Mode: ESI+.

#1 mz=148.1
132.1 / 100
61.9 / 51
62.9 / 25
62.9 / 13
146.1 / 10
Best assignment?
Reads as inorganic or metal-containing ion. This scan alone may not settle the call. Estimated probability 0.70. RT 1060 s.

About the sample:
MS platform: ABI Sciex 5600 TripleTOF
Run type: standard
Sample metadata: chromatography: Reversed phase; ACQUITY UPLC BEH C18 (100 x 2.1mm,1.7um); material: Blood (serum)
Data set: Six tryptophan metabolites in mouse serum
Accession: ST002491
